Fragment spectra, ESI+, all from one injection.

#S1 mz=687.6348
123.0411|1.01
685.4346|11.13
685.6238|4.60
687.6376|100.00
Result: Tentative composition C42H84N2NaO3+. This ion alone may not settle the call. Retention 11.3 min.

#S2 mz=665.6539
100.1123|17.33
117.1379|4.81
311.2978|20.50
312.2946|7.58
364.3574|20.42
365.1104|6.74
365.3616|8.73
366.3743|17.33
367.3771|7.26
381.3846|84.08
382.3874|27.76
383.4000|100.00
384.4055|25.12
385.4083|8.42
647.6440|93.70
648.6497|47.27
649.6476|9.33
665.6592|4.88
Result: Mass differences fit H2O to 647.6440. Tentative formulas, best first: C42H85N2O3+ (49% of fragment height). If right, neutral C42H84N2O3, [M+H]+. Assuming C42H85N2O3+: fragments: 647.6440 C42H83N2O2+, 383.4000 C24H51N2O+, 381.3846 C24H49N2O+, 366.3743 C24H48NO+, 364.3574 C24H46NO+, 117.1379 C6H17N2+, 100.1123 C6H14N+. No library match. Retention 11.3 min.

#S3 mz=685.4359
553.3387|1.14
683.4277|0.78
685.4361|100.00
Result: Ion formula C42H63NaO4P+; adduct and structure open. This ion alone may not settle the call. Retention 11.7 min.

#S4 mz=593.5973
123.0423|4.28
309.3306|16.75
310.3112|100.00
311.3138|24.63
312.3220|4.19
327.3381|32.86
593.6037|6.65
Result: [M+H]+ of C38H76N2O2; probably CCCCCCCCCCCCCCCCCC(=O)NCCNC(=O)CCCCCCCCCCCCCCCCC or a near isomer. Likely class: Fatty Acyls. Confidence 0.75. Retention 11.9 min.
Annotated peaks: 593.6037: precursor; 327.3381: C20H43N2O+; 310.3112: C20H40NO+
Structure candidates for C38H76N2O2 [M+H]+, most likely first: CCCCCCCCCCCCCCCCCC(=O)NCCNC(=O)CCCCCCCCCCCCCCCCC, p=0.75; not listed, p=0.25

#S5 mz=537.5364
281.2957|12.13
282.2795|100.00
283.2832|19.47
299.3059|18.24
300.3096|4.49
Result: Tentatively N-[2-(hexadecanoylamino)ethyl]hexadecanamide, CCCCCCCCCCCCCCCC(=O)NCCNC(=O)CCCCCCCCCCCCCCC or a related isomer (C34H68N2O2, [M+H]+). Likely class: Fatty Acyls. Confidence 0.68. Retention 12.0 min.
Annotated peaks: 299.3059: C18H39N2O+; 282.2795: C18H36NO+; 281.2957: C18H37N2+
Structure candidates for C34H68N2O2 [M+H]+, most likely first: N-[2-(hexadecanoylamino)ethyl]hexadecanamide, CCCCCCCCCCCCCCCC(=O)NCCNC(=O)CCCCCCCCCCCCCCC, p=0.68; not listed, p=0.32

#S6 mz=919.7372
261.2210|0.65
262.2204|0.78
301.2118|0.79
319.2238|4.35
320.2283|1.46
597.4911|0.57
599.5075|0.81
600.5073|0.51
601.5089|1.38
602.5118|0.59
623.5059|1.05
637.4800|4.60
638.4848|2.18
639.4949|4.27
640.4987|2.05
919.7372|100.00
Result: Tentative composition C57H100NaO7+. Retention 12.9 min.
Annotated peaks: 919.7372: precursor; 639.4949: C39H68NaO5+; 637.4800: C39H66NaO5+; 623.5059: C41H67O4+; 597.4911: C39H65O4+; 319.2238: C18H32NaO3+; 261.2210: C18H29O+

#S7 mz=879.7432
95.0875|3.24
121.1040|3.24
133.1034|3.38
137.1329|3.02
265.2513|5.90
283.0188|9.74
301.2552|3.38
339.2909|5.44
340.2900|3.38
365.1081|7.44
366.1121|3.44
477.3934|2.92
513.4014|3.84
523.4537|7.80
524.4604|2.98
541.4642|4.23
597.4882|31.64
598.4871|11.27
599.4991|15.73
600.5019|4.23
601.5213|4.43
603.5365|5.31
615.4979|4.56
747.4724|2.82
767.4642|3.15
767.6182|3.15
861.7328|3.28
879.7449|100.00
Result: Tentative composition C57H99O6+. Retention 13.1 min.

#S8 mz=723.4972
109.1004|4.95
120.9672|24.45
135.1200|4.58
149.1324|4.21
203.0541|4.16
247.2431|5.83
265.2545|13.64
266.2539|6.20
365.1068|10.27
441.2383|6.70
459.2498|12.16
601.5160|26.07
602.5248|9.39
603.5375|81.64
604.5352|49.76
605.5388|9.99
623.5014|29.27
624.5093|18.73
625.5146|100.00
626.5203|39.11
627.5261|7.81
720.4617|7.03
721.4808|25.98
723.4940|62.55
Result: C39H73NaO8P+; most likely C39H73O8P as [M+Na]+. No structure assigned. Retention 13.1 min.

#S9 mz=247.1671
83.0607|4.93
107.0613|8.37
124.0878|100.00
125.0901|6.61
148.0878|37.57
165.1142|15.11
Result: Tentative composition C12H19N6+. Confidence 0.74. Retention 13.1 min.
Annotated peaks: 165.1142: C8H13N4+ loss of C4H6N2; 148.0878: C8H10N3+ loss of C4H9N3; 124.0878: C6H10N3+ loss of C6H9N3; 107.0613: C6H7N2+ loss of C6H12N4; 83.0607: C4H7N2+ loss of C8H12N4

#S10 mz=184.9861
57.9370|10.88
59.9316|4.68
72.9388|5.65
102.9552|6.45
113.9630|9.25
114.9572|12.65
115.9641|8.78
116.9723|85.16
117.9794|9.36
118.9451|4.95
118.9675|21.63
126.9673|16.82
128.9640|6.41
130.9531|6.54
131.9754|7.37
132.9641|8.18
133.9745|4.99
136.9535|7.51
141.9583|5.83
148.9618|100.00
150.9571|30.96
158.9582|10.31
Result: Likely inorganic or metal-containing ion. Confidence 0.80. Retention 13.2 min.

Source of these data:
Source given for the study: food fermentation metagenome
MS platform: maXis
Preparation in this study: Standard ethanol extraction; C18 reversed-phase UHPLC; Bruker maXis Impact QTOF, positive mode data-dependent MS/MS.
This injection: material: Coffee, iced, unsweetened, Starbucks; extract: ethanol; beverage type: coffee; method: C18 UHPLC, positive mode, maXis Impact
Dataset: GFOP - Food - Beverage - plate28 beverage
